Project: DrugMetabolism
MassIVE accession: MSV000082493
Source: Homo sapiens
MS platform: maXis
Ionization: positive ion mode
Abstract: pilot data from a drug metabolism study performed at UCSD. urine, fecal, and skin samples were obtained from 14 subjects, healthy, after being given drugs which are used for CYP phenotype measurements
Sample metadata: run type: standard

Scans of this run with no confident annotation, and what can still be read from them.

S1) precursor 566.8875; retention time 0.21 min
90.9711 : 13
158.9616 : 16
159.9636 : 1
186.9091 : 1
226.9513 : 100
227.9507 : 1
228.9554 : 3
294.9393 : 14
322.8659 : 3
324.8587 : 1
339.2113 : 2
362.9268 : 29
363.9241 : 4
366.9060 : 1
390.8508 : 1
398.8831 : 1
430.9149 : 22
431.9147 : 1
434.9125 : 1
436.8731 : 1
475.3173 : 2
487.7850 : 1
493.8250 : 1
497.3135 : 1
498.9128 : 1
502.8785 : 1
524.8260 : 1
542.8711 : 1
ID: Likely inorganic or metal-containing ion.

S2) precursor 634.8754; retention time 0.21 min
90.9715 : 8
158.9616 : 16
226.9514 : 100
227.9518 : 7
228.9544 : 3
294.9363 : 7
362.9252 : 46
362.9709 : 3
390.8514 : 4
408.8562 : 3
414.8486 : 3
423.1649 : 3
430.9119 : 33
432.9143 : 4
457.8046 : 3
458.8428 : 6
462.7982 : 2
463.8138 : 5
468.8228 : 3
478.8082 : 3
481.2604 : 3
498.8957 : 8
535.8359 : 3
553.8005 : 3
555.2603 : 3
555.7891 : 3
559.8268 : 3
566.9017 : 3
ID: Likely inorganic or metal-containing ion.

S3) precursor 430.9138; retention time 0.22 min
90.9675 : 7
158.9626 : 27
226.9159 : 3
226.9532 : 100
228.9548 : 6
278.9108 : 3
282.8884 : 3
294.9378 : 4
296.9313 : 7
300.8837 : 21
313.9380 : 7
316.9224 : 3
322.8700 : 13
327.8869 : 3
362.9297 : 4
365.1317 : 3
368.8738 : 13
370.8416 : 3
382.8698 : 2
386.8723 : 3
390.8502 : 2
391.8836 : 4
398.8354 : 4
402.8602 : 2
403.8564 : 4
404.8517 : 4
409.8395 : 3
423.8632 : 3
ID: Likely salt cluster ion: C6O6F9Na4+. A better scan would help confirm this.

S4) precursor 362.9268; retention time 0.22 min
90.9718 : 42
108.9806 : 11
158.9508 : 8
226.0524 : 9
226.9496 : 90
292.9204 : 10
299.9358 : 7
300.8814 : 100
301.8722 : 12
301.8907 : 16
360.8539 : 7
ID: Likely inorganic or metal-containing ion. A better scan would help confirm this.

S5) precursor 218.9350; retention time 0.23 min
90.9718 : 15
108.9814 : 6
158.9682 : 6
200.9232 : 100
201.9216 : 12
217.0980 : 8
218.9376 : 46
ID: Likely inorganic or metal-containing ion.

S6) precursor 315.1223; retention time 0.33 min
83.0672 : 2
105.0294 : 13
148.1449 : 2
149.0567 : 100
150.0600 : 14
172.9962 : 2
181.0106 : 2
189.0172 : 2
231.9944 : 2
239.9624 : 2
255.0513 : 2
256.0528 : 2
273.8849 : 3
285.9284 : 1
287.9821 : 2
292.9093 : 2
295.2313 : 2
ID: Best ion formula, uncertain: C18H19O5+. A better scan would help confirm this. Some main peaks are unassigned, so the spectrum may be mixed.

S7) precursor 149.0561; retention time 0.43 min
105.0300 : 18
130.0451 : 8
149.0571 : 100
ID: Best ion formula, uncertain: C7H10NaO2+. A better scan would help confirm this.
Peak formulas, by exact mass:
- 105.0300 C5H6NaO+
- 149.0571 C7H10NaO2+ precursor

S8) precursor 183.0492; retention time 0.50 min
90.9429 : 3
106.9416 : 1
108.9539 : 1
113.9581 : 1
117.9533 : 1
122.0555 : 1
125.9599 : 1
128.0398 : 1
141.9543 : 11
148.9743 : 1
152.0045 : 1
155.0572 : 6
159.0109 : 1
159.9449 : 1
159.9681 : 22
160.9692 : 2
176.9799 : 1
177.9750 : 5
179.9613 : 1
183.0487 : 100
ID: Best ion formula, uncertain: C6H7N4O3+. A better scan would help confirm this.

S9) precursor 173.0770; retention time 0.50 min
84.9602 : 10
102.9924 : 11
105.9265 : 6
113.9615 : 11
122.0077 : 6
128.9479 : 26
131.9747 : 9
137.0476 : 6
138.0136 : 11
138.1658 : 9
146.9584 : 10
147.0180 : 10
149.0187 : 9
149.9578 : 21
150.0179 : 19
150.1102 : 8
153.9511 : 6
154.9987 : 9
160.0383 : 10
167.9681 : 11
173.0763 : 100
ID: Best ion formula, uncertain: C6H14NaO4+. Another ion of the same compound would help confirm this. Some main peaks are unassigned, so the spectrum may be mixed.

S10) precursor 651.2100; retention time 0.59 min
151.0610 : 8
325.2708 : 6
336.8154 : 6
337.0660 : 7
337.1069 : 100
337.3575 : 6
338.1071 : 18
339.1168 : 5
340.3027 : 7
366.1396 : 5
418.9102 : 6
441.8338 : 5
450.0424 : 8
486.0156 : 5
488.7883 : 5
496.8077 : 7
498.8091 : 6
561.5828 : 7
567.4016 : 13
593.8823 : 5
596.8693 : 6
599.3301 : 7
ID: Ranked ion formulas (unconfirmed): C27H39O18+ (score 0.21, explains 45%).

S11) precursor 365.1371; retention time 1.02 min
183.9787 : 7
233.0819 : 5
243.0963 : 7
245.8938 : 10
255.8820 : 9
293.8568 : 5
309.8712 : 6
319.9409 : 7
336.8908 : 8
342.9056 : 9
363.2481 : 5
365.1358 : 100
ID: Best ion formula, uncertain: C20H22NaO5+. Another ion of the same compound would help confirm this.

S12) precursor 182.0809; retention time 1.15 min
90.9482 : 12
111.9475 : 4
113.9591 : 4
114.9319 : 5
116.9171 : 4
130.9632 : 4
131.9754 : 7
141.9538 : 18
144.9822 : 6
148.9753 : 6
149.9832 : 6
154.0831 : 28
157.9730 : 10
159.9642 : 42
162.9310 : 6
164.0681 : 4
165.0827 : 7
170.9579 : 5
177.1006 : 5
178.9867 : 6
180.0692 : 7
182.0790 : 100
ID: Ion formula C9H12NO3+; adduct and structure open. A better scan would help confirm this.

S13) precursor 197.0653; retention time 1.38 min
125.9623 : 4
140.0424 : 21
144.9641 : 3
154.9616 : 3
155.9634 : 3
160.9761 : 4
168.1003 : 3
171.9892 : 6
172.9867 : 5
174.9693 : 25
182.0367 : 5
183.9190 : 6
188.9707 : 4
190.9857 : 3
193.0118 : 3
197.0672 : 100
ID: Best ion formula, uncertain: C7H9N4O3+. A better scan would help confirm this.

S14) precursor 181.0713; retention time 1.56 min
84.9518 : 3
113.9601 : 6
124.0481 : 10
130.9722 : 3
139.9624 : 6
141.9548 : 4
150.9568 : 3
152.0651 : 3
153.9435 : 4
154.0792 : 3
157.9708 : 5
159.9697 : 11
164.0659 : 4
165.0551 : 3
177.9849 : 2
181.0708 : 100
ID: Ion formula C7H9N4O2+; adduct and structure open. A better scan would help confirm this.

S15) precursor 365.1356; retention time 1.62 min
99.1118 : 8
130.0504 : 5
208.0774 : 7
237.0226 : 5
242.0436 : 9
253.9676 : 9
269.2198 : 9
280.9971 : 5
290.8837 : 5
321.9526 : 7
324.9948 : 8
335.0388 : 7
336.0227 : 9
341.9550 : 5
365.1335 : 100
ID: Best ion formula, uncertain: C20H22NaO5+. Another ion of the same compound would help confirm this.

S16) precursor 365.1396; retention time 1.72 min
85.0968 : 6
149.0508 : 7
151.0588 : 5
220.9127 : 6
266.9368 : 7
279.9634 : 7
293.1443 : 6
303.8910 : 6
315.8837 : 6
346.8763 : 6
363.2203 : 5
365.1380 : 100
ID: Best ion formula, uncertain: C20H22NaO5+. Another ion of the same compound would help confirm this.

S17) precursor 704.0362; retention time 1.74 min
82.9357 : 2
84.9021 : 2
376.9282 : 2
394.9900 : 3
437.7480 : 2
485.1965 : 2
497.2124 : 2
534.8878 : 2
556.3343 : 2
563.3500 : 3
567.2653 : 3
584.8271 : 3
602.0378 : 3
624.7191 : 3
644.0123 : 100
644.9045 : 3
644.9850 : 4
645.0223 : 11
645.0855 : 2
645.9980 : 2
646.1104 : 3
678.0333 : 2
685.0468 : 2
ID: Ranked ion formulas (unconfirmed): C28H18NO21+ (score 0.13, explains 48%). Neutral losses: C2H4O2 to 644.0123.

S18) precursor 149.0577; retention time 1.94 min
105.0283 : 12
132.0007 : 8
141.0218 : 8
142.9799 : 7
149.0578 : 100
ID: Best ion formula, uncertain: C7H10NaO2+. A better scan would help confirm this.

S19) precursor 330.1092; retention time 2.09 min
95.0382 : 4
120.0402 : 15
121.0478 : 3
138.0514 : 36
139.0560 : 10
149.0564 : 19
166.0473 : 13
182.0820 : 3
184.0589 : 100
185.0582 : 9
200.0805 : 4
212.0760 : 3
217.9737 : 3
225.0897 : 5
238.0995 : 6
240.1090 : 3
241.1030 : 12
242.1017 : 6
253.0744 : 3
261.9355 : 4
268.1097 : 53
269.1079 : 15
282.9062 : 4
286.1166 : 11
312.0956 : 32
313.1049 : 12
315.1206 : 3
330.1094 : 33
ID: Neutral losses: H2O to 312.0956, CO2 to 286.1166.
